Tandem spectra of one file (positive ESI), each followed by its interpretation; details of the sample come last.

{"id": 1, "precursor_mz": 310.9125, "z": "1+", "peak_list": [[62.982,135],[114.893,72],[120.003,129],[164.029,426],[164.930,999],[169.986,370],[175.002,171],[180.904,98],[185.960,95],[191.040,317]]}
Likely inorganic or metal-containing ion. Retention 0.3 min.

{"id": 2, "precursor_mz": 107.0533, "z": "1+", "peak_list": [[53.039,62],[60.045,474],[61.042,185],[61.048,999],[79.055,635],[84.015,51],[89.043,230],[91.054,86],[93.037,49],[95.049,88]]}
Losses from the precursor: H2O to 89.043, CH2O2 to 61.048. Retention 0.3 min.

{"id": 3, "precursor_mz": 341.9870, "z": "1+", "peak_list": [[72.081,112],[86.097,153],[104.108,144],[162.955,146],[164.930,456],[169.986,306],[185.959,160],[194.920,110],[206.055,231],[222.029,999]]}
By mass alone: 104.108 C5H14NO+, 86.097 C5H12N+, 72.081 C4H10N+. Retention 0.4 min.

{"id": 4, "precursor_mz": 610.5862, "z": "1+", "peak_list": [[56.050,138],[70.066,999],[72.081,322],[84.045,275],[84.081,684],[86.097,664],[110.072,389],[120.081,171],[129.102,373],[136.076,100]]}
By mass alone: 120.081 C8H10N+, 110.072 C5H8N3+, 86.097 C5H12N+, 84.081 C5H10N+, 84.045 C4H6NO+, 72.081 C4H10N+, 70.066 C4H8N+, 56.050 C3H6N+. Commonly read as 120.081 (phenylalanine immonium), 110.072 (histidine immonium), 86.097 (leucine or isoleucine immonium), though other structures fit. Formula candidates: C37H76N3O3+ (score 0.09, explains 97%). Retention 2.3 min.

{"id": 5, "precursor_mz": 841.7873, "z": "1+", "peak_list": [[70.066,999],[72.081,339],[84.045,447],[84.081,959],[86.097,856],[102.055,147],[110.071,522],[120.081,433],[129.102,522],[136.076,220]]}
By mass alone: 120.081 C8H10N+, 110.071 C5H8N3+, 102.055 C4H8NO2+, 86.097 C5H12N+, 84.081 C5H10N+, 84.045 C4H6NO+, 72.081 C4H10N+, 70.066 C4H8N+. Commonly read as 120.081 (phenylalanine immonium), 110.071 (histidine immonium), 86.097 (leucine or isoleucine immonium), though other structures fit. Retention 2.4 min.

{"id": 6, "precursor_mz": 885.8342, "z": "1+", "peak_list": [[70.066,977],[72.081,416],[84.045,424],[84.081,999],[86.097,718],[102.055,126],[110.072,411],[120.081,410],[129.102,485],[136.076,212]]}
By mass alone: 120.081 C8H10N+, 110.072 C5H8N3+, 102.055 C4H8NO2+, 86.097 C5H12N+, 84.081 C5H10N+, 84.045 C4H6NO+, 72.081 C4H10N+, 70.066 C4H8N+. Commonly read as 120.081 (phenylalanine immonium), 110.072 (histidine immonium), 86.097 (leucine or isoleucine immonium), though other structures fit. Retention 2.4 min.

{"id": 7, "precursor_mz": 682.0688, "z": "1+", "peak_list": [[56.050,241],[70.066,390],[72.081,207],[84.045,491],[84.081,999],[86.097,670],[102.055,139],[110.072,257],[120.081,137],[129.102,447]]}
By mass alone: 120.081 C8H10N+, 110.072 C5H8N3+, 102.055 C4H8NO2+, 86.097 C5H12N+, 84.081 C5H10N+, 84.045 C4H6NO+, 72.081 C4H10N+, 70.066 C4H8N+, 56.050 C3H6N+. Commonly read as 110.072 (histidine immonium), 86.097 (leucine or isoleucine immonium), 84.081 (lysine or pipecolate immonium), though other structures fit. Retention 2.4 min.

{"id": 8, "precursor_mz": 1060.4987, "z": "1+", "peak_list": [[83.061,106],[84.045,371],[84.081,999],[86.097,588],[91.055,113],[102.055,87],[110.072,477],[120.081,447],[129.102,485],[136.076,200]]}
By mass alone: 120.081 C8H10N+, 110.072 C5H8N3+, 102.055 C4H8NO2+, 91.055 C7H7+, 86.097 C5H12N+, 84.081 C5H10N+, 84.045 C4H6NO+, 83.061 C4H7N2+. Commonly read as 120.081 (phenylalanine immonium), 110.072 (histidine immonium), 86.097 (leucine or isoleucine immonium), though other structures fit. Retention 2.4 min.

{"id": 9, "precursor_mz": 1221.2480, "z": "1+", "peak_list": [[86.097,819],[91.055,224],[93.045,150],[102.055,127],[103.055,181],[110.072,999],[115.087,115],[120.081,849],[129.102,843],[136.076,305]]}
By mass alone: 120.081 C8H10N+, 115.087 C5H11N2O+, 110.072 C5H8N3+, 103.055 C8H7+, 102.055 C4H8NO2+, 93.045 C5H5N2+, 91.055 C7H7+, 86.097 C5H12N+. Commonly read as 120.081 (phenylalanine immonium), 110.072 (histidine immonium), 91.055 (benzyl or tropylium), though other structures fit. Retention 2.5 min.

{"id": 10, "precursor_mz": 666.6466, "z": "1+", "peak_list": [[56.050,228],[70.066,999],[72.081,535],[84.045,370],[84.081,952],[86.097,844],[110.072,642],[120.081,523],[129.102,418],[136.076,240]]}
By mass alone: 120.081 C8H10N+, 110.072 C5H8N3+, 86.097 C5H12N+, 84.081 C5H10N+, 84.045 C4H6NO+, 72.081 C4H10N+, 70.066 C4H8N+, 56.050 C3H6N+. Commonly read as 120.081 (phenylalanine immonium), 110.072 (histidine immonium), 86.097 (leucine or isoleucine immonium), though other structures fit. Retention 2.5 min.

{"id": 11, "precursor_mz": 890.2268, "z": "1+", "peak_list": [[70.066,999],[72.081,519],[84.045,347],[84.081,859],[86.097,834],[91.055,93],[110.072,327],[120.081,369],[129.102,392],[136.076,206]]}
By mass alone: 120.081 C8H10N+, 110.072 C5H8N3+, 91.055 C7H7+, 86.097 C5H12N+, 84.081 C5H10N+, 84.045 C4H6NO+, 72.081 C4H10N+, 70.066 C4H8N+. Commonly read as 120.081 (phenylalanine immonium), 110.072 (histidine immonium), 86.097 (leucine or isoleucine immonium), though other structures fit. Retention 2.5 min.

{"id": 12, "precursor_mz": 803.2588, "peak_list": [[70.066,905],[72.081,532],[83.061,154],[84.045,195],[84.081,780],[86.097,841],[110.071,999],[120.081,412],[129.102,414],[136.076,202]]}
By mass alone: 120.081 C8H10N+, 110.071 C5H8N3+, 86.097 C5H12N+, 84.081 C5H10N+, 84.045 C4H6NO+, 83.061 C4H7N2+, 72.081 C4H10N+, 70.066 C4H8N+. Commonly read as 120.081 (phenylalanine immonium), 110.071 (histidine immonium), 86.097 (leucine or isoleucine immonium), though other structures fit. Retention 2.5 min.

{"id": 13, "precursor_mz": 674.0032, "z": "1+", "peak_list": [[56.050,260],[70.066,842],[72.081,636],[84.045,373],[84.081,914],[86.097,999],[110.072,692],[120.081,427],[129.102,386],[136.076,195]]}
By mass alone: 120.081 C8H10N+, 110.072 C5H8N3+, 86.097 C5H12N+, 84.081 C5H10N+, 84.045 C4H6NO+, 72.081 C4H10N+, 70.066 C4H8N+, 56.050 C3H6N+. Commonly read as 120.081 (phenylalanine immonium), 110.072 (histidine immonium), 86.097 (leucine or isoleucine immonium), though other structures fit. Retention 2.5 min.

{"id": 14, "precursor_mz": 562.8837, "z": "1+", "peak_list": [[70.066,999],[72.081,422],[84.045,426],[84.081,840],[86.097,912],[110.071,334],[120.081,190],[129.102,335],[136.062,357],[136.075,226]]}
By mass alone: 120.081 C8H10N+, 110.071 C5H8N3+, 86.097 C5H12N+, 84.081 C5H10N+, 84.045 C4H6NO+, 72.081 C4H10N+, 70.066 C4H8N+. Commonly read as 120.081 (phenylalanine immonium), 110.071 (histidine immonium), 86.097 (leucine or isoleucine immonium), though other structures fit. Retention 2.5 min.

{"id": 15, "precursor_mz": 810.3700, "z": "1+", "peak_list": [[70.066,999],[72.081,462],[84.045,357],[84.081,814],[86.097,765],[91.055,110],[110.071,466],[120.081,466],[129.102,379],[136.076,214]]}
By mass alone: 120.081 C8H10N+, 110.071 C5H8N3+, 91.055 C7H7+, 86.097 C5H12N+, 84.081 C5H10N+, 84.045 C4H6NO+, 72.081 C4H10N+, 70.066 C4H8N+. Commonly read as 120.081 (phenylalanine immonium), 110.071 (histidine immonium), 86.097 (leucine or isoleucine immonium), though other structures fit. Retention 2.5 min.

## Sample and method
Organism or sample type: Golden Syrian hamster
Mass spectrometer: Q Exactive Plus
Run details: treatment: no antibiotics; health: infected with Leishmania donovani; method: C8 column, positive mode, Q Exactive Plus; material: gut
Study: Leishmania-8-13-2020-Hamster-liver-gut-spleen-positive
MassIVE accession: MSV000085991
